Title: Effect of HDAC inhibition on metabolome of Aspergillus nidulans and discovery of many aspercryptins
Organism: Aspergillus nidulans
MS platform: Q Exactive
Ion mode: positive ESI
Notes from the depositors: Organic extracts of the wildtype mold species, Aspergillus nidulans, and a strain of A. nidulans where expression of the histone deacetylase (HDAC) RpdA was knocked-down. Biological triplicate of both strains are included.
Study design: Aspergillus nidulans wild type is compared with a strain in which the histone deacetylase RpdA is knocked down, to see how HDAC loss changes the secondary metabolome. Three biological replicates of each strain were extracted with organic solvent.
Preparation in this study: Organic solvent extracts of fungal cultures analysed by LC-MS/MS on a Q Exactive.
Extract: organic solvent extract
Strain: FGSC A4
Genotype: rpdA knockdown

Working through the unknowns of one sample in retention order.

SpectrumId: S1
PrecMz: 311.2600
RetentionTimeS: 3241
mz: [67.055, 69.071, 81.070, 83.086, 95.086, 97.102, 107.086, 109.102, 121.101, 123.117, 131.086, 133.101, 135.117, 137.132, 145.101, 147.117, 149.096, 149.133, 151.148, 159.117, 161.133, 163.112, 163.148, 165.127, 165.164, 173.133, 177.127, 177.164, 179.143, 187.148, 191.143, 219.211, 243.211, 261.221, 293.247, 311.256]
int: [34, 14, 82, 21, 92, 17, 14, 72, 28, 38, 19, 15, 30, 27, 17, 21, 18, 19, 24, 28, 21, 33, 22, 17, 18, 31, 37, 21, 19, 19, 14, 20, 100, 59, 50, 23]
Small ions: 165.164 C12H21+, 163.148 C12H19+, 151.148 C11H19+, 149.133 C11H17+, 137.132 C10H17+, 135.117 C10H15+, 123.117 C9H15+, 121.101 C9H13+, 109.102 C8H13+, 107.086 C8H11+, 97.102 C7H13+, 95.086 C7H11+, 83.086 C6H11+, 81.070 C6H9+, 69.071 C5H9+, 67.055 C5H7+.

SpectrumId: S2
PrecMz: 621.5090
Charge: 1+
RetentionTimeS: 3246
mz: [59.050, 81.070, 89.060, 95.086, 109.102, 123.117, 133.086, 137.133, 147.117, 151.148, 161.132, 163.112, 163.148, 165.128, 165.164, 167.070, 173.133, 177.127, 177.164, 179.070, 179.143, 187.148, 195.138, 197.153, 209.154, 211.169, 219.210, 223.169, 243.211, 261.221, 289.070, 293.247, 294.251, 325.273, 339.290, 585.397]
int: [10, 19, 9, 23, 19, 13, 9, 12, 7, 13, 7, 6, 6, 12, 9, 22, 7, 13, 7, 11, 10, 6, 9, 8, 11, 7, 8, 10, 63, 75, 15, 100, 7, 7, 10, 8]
Ion formula C38H69O6+; adduct and structure open. Confidence 0.99.
Assigned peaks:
- 339.290: C21H39O3+
- 243.211: C18H27+
- 223.169: C14H23O2+
- 209.154: C13H21O2+
- 197.153: C12H21O2+
- 195.138: C12H19O2+
- 187.148: C14H19+
- 179.143: C12H19O+
- 179.070: C10H11O3+
- 177.164: C13H21+
- 177.127: C12H17O+
- 173.133: C13H17+
- 167.070: C9H11O3+
- 165.164: C12H21+
- 165.128: C11H17O+
- 163.148: C12H19+
- 163.112: C11H15O+
- 161.132: C12H17+
- 151.148: C11H19+
- 147.117: C11H15+
- 137.133: C10H17+
- 123.117: C9H15+
- 109.102: C8H13+
- 95.086: C7H11+
- 81.070: C6H9+
- 59.050: C3H7O+

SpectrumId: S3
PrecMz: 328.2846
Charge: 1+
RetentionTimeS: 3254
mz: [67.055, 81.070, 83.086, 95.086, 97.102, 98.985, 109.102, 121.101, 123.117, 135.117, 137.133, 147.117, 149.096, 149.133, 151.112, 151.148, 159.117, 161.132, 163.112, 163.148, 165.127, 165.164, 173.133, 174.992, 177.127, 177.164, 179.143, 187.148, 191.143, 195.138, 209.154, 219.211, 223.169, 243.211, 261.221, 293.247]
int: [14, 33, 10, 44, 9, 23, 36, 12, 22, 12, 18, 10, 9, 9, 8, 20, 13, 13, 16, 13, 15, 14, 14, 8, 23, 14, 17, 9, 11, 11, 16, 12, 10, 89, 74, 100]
C19H38NO3+; most likely C19H34O3 as [M+NH4]+. No structure assigned. Confidence 0.94.
Assigned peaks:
- 261.221: C18H29O+ (loss of CH9NO2)
- 243.211: C18H27+ (loss of CH11NO3)
- 219.211: C16H27+ (loss of C3H11NO3)
- 179.143: C12H19O+ (loss of C7H19NO2)
- 177.164: C13H21+ (loss of C6H17NO3)
- 177.127: C12H17O+ (loss of C7H21NO2)
- 173.133: C13H17+ (loss of C6H21NO3)
- 165.164: C12H21+ (loss of C7H17NO3)
- 165.127: C11H17O+ (loss of C8H21NO2)
- 163.148: C12H19+ (loss of C7H19NO3)
- 163.112: C11H15O+ (loss of C8H23NO2)
- 161.132: C12H17+ (loss of C7H21NO3)
- 159.117: C12H15+ (loss of C7H23NO3)
- 151.148: C11H19+ (loss of C8H19NO3)
- 151.112: C10H15O+ (loss of C9H23NO2)
- 149.133: C11H17+ (loss of C8H21NO3)
- 149.096: C10H13O+ (loss of C9H25NO2)
- 147.117: C11H15+ (loss of C8H23NO3)
- 137.133: C10H17+ (loss of C9H21NO3)
- 135.117: C10H15+ (loss of C9H23NO3)
- 123.117: C9H15+
- 121.101: C9H13+
- 109.102: C8H13+
- 97.102: C7H13+
- 95.086: C7H11+
- 83.086: C6H11+
- 81.070: C6H9+
- 67.055: C5H7+
